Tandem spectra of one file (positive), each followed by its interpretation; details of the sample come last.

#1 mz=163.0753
MZ=95.049|INT=5 C6H7O+ (C4H4O lost),
MZ=105.034|INT=100 C7H5O+ (C3H6O lost),
MZ=105.072|INT=26,
MZ=106.037|INT=9,
MZ=121.067|INT=17,
MZ=128.064|INT=12,
MZ=131.050|INT=22,
MZ=132.051|INT=11,
MZ=145.063|INT=17,
MZ=146.072|INT=28 C10H10O+•
ID: Likely formula C10H10O2 ([M+H]+, ion C10H11O2+). A better scan would help confirm this. Confidence 0.91. Observed at 6.2 min.
Structure candidates for C10H10O2 [M+H]+, most likely first: Benzoylacetone, CC(=O)CC(=O)c1ccccc1 0.44 | Allyl benzoate, C=CCOC(=O)c1ccccc1 0.09 | 1-ethyl-3-phenyl-2,4-dioxabicyclo[1.1.0]butane, CCC12OC1(c1ccccc1)O2 0.03 | none of these 0.44

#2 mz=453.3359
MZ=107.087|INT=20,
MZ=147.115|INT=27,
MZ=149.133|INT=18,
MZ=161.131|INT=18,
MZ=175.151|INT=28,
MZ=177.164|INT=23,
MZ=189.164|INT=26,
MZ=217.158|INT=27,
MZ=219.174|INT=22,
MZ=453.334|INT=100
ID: Composition C30H45O3+; not identified further. Observed at 6.9 min.

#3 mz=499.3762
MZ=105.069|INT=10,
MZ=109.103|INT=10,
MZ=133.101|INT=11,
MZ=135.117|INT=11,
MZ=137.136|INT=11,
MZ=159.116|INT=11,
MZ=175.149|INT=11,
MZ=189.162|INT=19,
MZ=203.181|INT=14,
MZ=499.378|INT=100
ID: Composition C32H51O4+; not identified further. Observed at 7.0 min.

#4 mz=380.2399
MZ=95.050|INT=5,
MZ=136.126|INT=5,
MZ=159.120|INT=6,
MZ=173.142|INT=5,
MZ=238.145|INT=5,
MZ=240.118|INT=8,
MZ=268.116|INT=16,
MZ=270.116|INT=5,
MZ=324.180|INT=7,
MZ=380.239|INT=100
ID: Ion formula probably C19H35NNaO5+. A better scan would help confirm this. Observed at 6.4 min.

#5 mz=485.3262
MZ=165.130|INT=43,
MZ=193.122|INT=90 C12H17O2+,
MZ=194.126|INT=16,
MZ=369.315|INT=46 C26H41O+,
MZ=411.327|INT=53 C28H43O2+ (C2H2O3 lost),
MZ=412.329|INT=17,
MZ=439.322|INT=100 C29H43O3+ (CH2O2 lost),
MZ=440.322|INT=20,
MZ=469.335|INT=15,
MZ=485.325|INT=74 precursor
ID: Composition C30H45O5+; not identified further. A better scan would help confirm this. Confidence 0.95. Observed at 6.9 min.

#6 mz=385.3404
MZ=109.098|INT=13,
MZ=121.103|INT=16,
MZ=135.117|INT=19 C10H15+,
MZ=149.132|INT=11 C11H17+,
MZ=268.301|INT=100 C18H38N+,
MZ=269.302|INT=14,
MZ=292.300|INT=34 C20H38N+ (C2H7NO3 lost),
MZ=310.311|INT=51 C20H40NO+ (C2H5NO2 lost),
MZ=311.305|INT=23 C19H39N2O+ (C3H6O2 lost),
MZ=385.342|INT=21 precursor
ID: Ion formula probably C22H45N2O3+. A better scan would help confirm this. Confidence 0.79. Observed at 6.5 min.

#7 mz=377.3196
MZ=149.133|INT=12 C11H17+,
MZ=157.101|INT=100 C12H13+,
MZ=158.105|INT=14,
MZ=159.117|INT=51 C12H15+,
MZ=171.116|INT=12 C13H15+,
MZ=183.118|INT=11 C14H15+,
MZ=197.131|INT=10,
MZ=252.188|INT=10,
MZ=253.194|INT=9 C19H25+,
MZ=377.320|INT=60 precursor
ID: Ion formula probably C28H41+. Confidence 0.75. Observed at 7.2 min.

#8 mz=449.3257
MZ=121.102|INT=26,
MZ=147.117|INT=24 C11H15+,
MZ=185.132|INT=27 C14H17+,
MZ=217.159|INT=24 C15H21O+,
MZ=221.154|INT=25 C14H21O2+,
MZ=235.167|INT=27,
MZ=245.152|INT=31 C16H21O2+,
MZ=375.326|INT=38 C25H43O2+ (C2H2O3 lost),
MZ=385.309|INT=100 C26H41O2+ (CH2O2 + H2O lost),
MZ=386.316|INT=25 C26H42O2+•
ID: Ion formula probably C27H45O5+. Confidence 0.82. Observed at 6.8 min.

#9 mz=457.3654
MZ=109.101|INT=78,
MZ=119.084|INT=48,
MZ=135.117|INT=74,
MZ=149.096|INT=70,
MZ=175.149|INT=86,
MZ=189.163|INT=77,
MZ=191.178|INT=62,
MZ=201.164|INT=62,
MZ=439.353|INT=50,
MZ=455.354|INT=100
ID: Ion formula probably C30H49O3+. Observed at 7.0 min.

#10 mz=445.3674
MZ=133.101|INT=44,
MZ=145.101|INT=43 C11H13+,
MZ=147.116|INT=41 C11H15+,
MZ=161.133|INT=67 C12H17+,
MZ=175.111|INT=91 C12H15O+,
MZ=191.106|INT=100 C12H15O2+,
MZ=269.190|INT=51,
MZ=287.203|INT=87,
MZ=427.358|INT=61 C29H47O2+ (H2O lost),
MZ=445.365|INT=72 precursor
ID: Likely formula C29H48O3 ([M+H]+, ion C29H49O3+). Class: Steroids and steroid derivatives. Confidence 0.82. Observed at 6.6 min.

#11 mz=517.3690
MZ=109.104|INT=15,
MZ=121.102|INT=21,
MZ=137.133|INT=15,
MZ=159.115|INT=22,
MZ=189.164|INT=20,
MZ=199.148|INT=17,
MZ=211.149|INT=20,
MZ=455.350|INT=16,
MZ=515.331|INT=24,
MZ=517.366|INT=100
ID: Ion formula probably C32H51O5+. What was isolated is the M+2 isotope of that ion. Observed at 6.8 min.

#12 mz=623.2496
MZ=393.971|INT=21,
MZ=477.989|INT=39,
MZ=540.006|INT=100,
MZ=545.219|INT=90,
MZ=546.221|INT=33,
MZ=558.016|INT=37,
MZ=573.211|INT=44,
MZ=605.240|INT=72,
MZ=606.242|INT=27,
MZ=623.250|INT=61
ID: Likely formula C35H34N4O7 ([M+H]+, ion C35H35N4O7+). Observed at 6.8 min.

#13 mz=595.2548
MZ=462.203|INT=6 C26H28N3O5+,
MZ=463.208|INT=5 C26H29N3O5+•,
MZ=503.244|INT=5,
MZ=507.235|INT=6,
MZ=535.233|INT=39 C32H31N4O4+ (C2H4O2 lost),
MZ=536.237|INT=10,
MZ=553.280|INT=28,
MZ=554.284|INT=7,
MZ=567.261|INT=8 C33H35N4O5+ (CO lost),
MZ=595.254|INT=100 precursor
ID: Likely formula C34H34N4O6 ([M+H]+, ion C34H35N4O6+). Class: Tetrapyrroles and derivatives. Confidence 0.80. Observed at 7.0 min.

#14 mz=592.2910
MZ=473.232|INT=5 C31H29N4O+,
MZ=487.267|INT=5,
MZ=532.271|INT=100 C33H34N5O2+ (C2H4O2 lost),
MZ=533.275|INT=38,
MZ=534.277|INT=7,
MZ=560.266|INT=12 C34H34N5O3+ (CH4O lost),
MZ=561.270|INT=5,
MZ=592.292|INT=33 precursor
ID: Likely formula C35H37N5O4 ([M+H]+, ion C35H38N5O4+). Confidence 0.73. Observed at 7.2 min.

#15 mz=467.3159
MZ=109.103|INT=21,
MZ=135.080|INT=15 C9H11O+,
MZ=149.060|INT=100 C9H9O2+,
MZ=161.095|INT=11 C11H13O+,
MZ=163.075|INT=29 C10H11O2+,
MZ=187.149|INT=12,
MZ=189.088|INT=12,
MZ=189.165|INT=17,
MZ=449.305|INT=12 C30H41O3+ (H2O lost),
MZ=467.317|INT=15 precursor
ID: Ion formula probably C30H43O4+. A better scan would help confirm this. Confidence 0.87. Observed at 6.5 min.

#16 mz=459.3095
MZ=107.086|INT=21 C8H11+,
MZ=135.117|INT=20 C10H15+,
MZ=147.118|INT=22,
MZ=149.133|INT=100 C11H17+,
MZ=191.106|INT=45 C12H15O2+,
MZ=199.147|INT=21 C15H19+,
MZ=219.211|INT=33 C16H27+,
MZ=245.153|INT=28 C16H21O2+,
MZ=315.232|INT=91 C21H31O2+,
MZ=421.344|INT=33
ID: Likely formula C28H42O5 ([M+H]+, ion C28H43O5+). Confidence 0.82. Observed at 7.3 min.
Structure candidates for C28H42O5 [M+H]+, most likely first: Chaxine B, CC(C)C(C)C=CC(C)C1CCC2C(=CC(=O)OC3(C)CCC(O)CC3=O)C(=O)CCC21C 0.19 | none of these 0.81

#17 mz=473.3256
MZ=95.085|INT=30 C7H11+,
MZ=109.099|INT=45,
MZ=137.131|INT=74 C10H17+,
MZ=149.131|INT=27,
MZ=161.093|INT=32,
MZ=189.089|INT=100,
MZ=203.105|INT=56 C13H15O2+,
MZ=205.194|INT=75 C15H25+,
MZ=345.205|INT=51 C21H29O4+,
MZ=455.315|INT=28 C29H43O4+ (H2O lost)
ID: Composition C29H45O5+; not identified further. A better scan would help confirm this. Confidence 0.95. Observed at 6.7 min.

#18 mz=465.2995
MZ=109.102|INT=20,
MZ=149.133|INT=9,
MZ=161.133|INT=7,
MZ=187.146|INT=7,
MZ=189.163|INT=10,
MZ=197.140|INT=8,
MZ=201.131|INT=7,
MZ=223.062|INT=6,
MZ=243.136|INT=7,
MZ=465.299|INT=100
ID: Ion formula probably C30H41O4+. A better scan would help confirm this. Observed at 7.3 min.

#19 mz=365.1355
MZ=105.033|INT=4 C7H5O+,
MZ=112.083|INT=1,
MZ=133.103|INT=2,
MZ=147.115|INT=2,
MZ=163.074|INT=2 C8H12NaO2+,
MZ=165.078|INT=1,
MZ=200.101|INT=1,
MZ=243.099|INT=15 C13H16NaO3+,
MZ=244.107|INT=1,
MZ=365.136|INT=100 precursor
ID: Ion formula probably C20H22NaO5+. Confidence 0.87. Observed at 6.3 min.

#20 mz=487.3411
MZ=189.163|INT=11 C14H21+,
MZ=381.311|INT=10,
MZ=423.326|INT=46 C29H43O2+ (CH2O2 + H2O lost),
MZ=424.328|INT=9,
MZ=469.331|INT=100 C30H45O4+ (H2O lost),
MZ=470.332|INT=30,
MZ=471.338|INT=11,
MZ=485.109|INT=12,
MZ=485.321|INT=9,
MZ=485.363|INT=11
ID: Composition C30H47O5+; not identified further. A better scan would help confirm this. Confidence 0.96. Observed at 7.1 min.

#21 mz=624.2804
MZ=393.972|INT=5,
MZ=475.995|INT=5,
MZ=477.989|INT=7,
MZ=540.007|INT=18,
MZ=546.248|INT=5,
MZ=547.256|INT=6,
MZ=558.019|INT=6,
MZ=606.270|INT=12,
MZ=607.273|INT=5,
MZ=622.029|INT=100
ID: Ion formula probably C35H38N5O6+. This ion alone may not settle the call. Much of the strong signal is not assigned to this ion. Observed at 7.0 min.

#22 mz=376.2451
MZ=95.087|INT=5,
MZ=136.113|INT=9,
MZ=155.105|INT=4 C7H16NaO2+,
MZ=164.109|INT=6,
MZ=204.099|INT=8 C10H15NNaO2+,
MZ=249.163|INT=4 C19H21+,
MZ=264.121|INT=23 C12H19NNaO4+,
MZ=316.224|INT=14 C18H31NNaO2+ (C2H4O2 lost),
MZ=317.224|INT=4,
MZ=376.245|INT=100 precursor
ID: Ion formula probably C20H35NNaO4+. Confidence 0.80. Observed at 6.9 min.

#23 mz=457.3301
MZ=95.085|INT=55 C7H11+,
MZ=109.064|INT=52 C7H9O+,
MZ=119.085|INT=50 C9H11+,
MZ=121.101|INT=48,
MZ=135.044|INT=100 C8H7O2+,
MZ=135.117|INT=71 C10H15+,
MZ=147.118|INT=83 C11H15+,
MZ=149.131|INT=74,
MZ=153.056|INT=67,
MZ=189.163|INT=59 C14H21+
ID: Composition C29H45O4+; not identified further. A better scan would help confirm this. Confidence 0.96. Observed at 7.1 min.

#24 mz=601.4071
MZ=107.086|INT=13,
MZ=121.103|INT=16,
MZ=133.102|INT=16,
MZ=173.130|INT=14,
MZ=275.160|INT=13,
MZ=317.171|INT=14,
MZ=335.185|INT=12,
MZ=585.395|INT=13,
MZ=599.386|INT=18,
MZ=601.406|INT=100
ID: Ion formula probably C34H58NaO7+. Observed at 6.5 min.

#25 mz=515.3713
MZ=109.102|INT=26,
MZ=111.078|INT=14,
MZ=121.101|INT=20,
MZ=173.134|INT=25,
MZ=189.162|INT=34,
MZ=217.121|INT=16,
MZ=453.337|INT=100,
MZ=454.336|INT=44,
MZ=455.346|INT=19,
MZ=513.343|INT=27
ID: Ion formula probably C32H51O5+. Observed at 6.8 min.

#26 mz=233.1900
MZ=119.085|INT=6 C9H11+,
MZ=133.101|INT=6,
MZ=159.113|INT=4,
MZ=161.100|INT=5,
MZ=175.112|INT=4 C12H15O+ (C4H10 lost),
MZ=201.129|INT=10,
MZ=203.144|INT=4,
MZ=217.158|INT=95 C15H21O+ (CH4 lost),
MZ=218.160|INT=16,
MZ=233.189|INT=100 precursor
ID: Likely formula C16H24O ([M+H]+, ion C16H25O+). A better scan would help confirm this. Confidence 0.80. Observed at 6.6 min.

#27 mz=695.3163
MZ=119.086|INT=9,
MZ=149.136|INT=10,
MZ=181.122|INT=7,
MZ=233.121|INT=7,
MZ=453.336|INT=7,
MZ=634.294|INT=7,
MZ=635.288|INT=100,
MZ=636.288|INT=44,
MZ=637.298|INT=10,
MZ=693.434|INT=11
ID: Small ions: 119.086 C9H11+. Observed at 7.0 min.

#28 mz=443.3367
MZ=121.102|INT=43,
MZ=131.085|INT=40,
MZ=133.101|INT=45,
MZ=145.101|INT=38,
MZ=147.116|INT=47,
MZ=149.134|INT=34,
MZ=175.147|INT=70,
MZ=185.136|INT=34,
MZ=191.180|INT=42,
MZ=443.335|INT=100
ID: Small ions: 145.101 C11H13+, 131.085 C10H11+. Observed at 7.0 min.

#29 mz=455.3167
MZ=121.101|INT=63,
MZ=133.102|INT=59,
MZ=147.116|INT=52,
MZ=149.060|INT=100 C9H9O2+,
MZ=175.147|INT=82 C13H19+,
MZ=189.164|INT=87 C14H21+,
MZ=201.163|INT=69 C15H21+,
MZ=205.159|INT=55 C14H21O+,
MZ=219.174|INT=85 C15H23O+,
MZ=437.347|INT=58
ID: Ion formula probably C29H43O4+. A better scan would help confirm this. Confidence 0.80. Observed at 6.7 min.

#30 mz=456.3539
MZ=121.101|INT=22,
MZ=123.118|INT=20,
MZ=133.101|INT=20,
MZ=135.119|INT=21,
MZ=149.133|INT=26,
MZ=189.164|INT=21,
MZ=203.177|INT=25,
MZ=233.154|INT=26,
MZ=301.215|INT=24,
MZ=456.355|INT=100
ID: Likely formula C30H46O3 ([M+H]+, ion C30H47O3+). What was isolated is the M+1 isotope of that ion. Confidence 0.76. Observed at 6.6 min.

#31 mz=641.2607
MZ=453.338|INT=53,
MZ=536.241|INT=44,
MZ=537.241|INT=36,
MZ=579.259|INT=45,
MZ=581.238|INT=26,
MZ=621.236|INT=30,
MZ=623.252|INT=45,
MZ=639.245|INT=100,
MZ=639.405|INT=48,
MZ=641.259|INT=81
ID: Ion formula probably C35H37N4O8+. Observed at 6.6 min.

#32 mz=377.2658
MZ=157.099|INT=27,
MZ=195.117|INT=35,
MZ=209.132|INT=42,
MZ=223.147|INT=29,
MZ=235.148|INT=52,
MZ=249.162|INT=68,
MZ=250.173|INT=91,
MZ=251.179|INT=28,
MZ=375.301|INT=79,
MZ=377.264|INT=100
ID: Not annotated. Observed at 6.6 min.

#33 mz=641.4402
MZ=149.132|INT=5 C11H17+,
MZ=181.121|INT=8,
MZ=182.126|INT=6,
MZ=189.165|INT=5,
MZ=217.160|INT=5,
MZ=389.321|INT=7 C29H41+,
MZ=407.330|INT=16 C29H43O+,
MZ=435.324|INT=9 C30H43O2+,
MZ=453.335|INT=100 C30H45O3+,
MZ=454.339|INT=34
ID: Likely formula C39H60O7 ([M+H]+, ion C39H61O7+). Confidence 0.86. Observed at 7.0 min.

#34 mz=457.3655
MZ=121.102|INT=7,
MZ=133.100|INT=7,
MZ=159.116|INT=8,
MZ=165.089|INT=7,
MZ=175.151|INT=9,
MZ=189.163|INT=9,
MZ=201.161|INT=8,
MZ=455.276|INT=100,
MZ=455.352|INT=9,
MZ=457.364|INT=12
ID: Composition C30H49O3+; not identified further. A better scan would help confirm this. Much of the strong signal is not assigned to this ion. Observed at 6.6 min.

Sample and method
Organism or sample type: Atta texana
Acquired on: maXis
Sample: setting: fungus garden layer D; extract: dichloromethane-methanol (2:1); method: C18 reversed phase LC, maXis Q-TOF, ESI positive; material: fungus garden
Title: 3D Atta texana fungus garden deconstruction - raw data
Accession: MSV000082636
